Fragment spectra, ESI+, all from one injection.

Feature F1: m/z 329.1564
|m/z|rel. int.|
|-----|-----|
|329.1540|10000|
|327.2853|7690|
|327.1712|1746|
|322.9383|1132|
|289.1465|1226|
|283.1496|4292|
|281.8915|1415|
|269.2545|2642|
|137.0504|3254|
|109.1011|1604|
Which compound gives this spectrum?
Mass differences fit CH2O2 to 283.1496. Fragments with one fitting formula: 109.1011 C8H13+. Formula: undetermined. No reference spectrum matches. Retention 9.3 min.

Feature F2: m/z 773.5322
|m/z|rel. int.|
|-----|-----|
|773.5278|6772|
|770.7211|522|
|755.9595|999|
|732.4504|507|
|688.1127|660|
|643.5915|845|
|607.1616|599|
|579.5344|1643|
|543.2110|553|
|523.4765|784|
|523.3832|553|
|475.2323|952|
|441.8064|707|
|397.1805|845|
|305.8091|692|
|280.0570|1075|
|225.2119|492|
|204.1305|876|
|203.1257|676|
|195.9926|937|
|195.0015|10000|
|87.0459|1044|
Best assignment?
Tentative composition C40H79NaO10P+. Retention 8.6 min.
Fragment ions: 773.5278 C40H79NaO10P+ precursor; 643.5915 C39H79O6+; 203.1257 C10H19O4+; 195.0015 C3H9NaO6P+

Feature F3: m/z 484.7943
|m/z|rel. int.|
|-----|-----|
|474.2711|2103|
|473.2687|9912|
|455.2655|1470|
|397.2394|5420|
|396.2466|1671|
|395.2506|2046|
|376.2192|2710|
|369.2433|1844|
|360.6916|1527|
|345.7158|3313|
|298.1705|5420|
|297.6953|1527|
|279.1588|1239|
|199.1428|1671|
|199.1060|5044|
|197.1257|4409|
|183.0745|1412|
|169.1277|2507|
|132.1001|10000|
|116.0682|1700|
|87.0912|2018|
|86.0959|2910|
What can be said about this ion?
Fragments with one fitting formula: 87.0912 C4H11N2+, 86.0959 C5H12N+. Commonly read as 86.0959 (leucine or isoleucine immonium), though other structures fit. Formula: undetermined. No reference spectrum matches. Retention 3.9 min.

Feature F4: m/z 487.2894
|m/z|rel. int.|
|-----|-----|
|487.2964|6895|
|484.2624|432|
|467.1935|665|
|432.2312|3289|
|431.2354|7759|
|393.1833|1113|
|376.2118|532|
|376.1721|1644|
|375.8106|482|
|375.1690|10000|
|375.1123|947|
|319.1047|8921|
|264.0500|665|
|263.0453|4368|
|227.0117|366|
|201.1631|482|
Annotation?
[M+H]+ of C29H43O4P; best candidate, uncertain: CC(C)(C)c1cc2c(c(C(C)(C)C)c1)OP(=O)(O)Oc1c(cc(C(C)(C)C)cc1C(C)(C)C)C2. Retention 6.9 min.
Candidates for C29H43O4P [M+H]+, with the chance of each: 52% CC(C)(C)c1cc2c(c(C(C)(C)C)c1)OP(=O)(O)Oc1c(cc(C(C)(C)C)cc1C(C)(C)C)C2; 4% CC(C)(C)c1ccc2c(C(C)(C)C)c1Cc1c(C(C)(C)C)ccc(c1C(C)(C)C)OP(=O)(O)O2; 4% COP1(=O)Oc2c(cc(C(C)(C)C)cc2C(C)(C)C)-c2cc(C(C)(C)C)cc(C(C)(C)C)c2O1; 4% CC(C)(C)c1cc2c(c(C(C)(C)C)c1)Cc1c(cc(C(C)(C)C)cc1C(C)(C)C)OP(=O)(O)O2; 36% not listed
Fragment ions: 487.2964 C29H44O4P+ precursor; 431.2354 C25H36O4P+; 375.1690 C21H28O4P+; 319.1047 C17H20O4P+; 201.1631 C15H21+

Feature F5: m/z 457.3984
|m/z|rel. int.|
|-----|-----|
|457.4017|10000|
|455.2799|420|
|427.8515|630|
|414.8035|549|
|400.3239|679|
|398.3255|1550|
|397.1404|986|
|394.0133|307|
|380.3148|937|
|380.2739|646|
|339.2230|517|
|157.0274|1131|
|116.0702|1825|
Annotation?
Mass differences fit C3H9N to 398.3255. Fragments with one fitting formula: 116.0702 C5H10NO2+. Formula: undetermined. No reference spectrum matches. Retention 5.8 min.

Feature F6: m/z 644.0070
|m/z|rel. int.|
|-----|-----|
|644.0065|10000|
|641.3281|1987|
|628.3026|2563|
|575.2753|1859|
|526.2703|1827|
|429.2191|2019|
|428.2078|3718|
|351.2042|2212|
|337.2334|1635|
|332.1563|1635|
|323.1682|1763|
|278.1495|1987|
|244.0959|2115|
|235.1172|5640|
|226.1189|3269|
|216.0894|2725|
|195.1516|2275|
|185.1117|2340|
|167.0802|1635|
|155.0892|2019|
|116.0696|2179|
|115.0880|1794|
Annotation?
Fragments with one fitting formula: 116.0696 C5H10NO2+, 115.0880 C5H11N2O+. Formula: undetermined. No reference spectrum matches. Retention 3.1 min.

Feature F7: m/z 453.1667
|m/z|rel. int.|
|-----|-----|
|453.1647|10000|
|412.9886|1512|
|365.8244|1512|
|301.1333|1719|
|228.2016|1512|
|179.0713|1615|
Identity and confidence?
Tentative composition C24H30KO6+. Another ion of the same compound would help confirm this. Retention 5.2 min.

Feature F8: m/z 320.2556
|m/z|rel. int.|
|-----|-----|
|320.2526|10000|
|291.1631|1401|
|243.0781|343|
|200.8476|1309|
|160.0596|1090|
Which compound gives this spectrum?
Tentative composition C18H35NNaO2+. Another ion of the same compound would help confirm this. Retention 6.1 min.

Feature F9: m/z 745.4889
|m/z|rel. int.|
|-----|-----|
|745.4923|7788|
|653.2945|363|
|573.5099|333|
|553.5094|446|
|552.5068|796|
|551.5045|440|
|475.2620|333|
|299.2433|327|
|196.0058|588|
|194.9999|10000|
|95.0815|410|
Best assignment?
Ion C38H75NaO10P+, likely [M+Na]+ of C38H75O10P; structure open. Retention 9.6 min.

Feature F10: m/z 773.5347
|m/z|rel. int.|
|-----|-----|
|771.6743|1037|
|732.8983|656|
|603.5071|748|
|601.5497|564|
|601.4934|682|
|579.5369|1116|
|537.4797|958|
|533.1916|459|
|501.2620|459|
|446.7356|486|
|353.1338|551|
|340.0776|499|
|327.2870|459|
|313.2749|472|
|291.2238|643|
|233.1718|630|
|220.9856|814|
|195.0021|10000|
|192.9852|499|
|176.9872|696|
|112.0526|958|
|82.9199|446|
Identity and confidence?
Tentative composition C40H79NaO10P+. A better scan would help confirm this. Retention 9.8 min.
Fragment ions: 603.5071 C35H72O5P+; 601.5497 C38H74NaO3+; 579.5369 C37H71O4+; 327.2870 C20H39O3+; 313.2749 C19H37O3+; 233.1718 C12H25O4+; 195.0021 C3H9NaO6P+

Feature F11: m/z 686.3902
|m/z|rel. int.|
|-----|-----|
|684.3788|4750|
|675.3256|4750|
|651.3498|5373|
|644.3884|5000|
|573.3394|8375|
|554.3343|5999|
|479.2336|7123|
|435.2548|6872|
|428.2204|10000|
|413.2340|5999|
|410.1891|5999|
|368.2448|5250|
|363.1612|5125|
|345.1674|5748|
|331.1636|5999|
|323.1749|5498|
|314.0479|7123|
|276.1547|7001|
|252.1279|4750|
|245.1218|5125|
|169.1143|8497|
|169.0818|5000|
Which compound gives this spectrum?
Mass differences fit H2O + NH3 to 651.3498. Formula: undetermined. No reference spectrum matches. Retention 3.0 min.

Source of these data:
Species: Staphylococcus aureus
Acquired on: maXis
Study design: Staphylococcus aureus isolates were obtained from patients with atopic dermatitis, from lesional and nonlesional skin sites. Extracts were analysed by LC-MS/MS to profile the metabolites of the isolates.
Material: bacterial isolate extract
Clinical group: atopic dermatitis
Extract: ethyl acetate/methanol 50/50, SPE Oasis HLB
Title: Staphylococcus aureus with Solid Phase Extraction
Keywords: metabolomics, LC-MS
Repository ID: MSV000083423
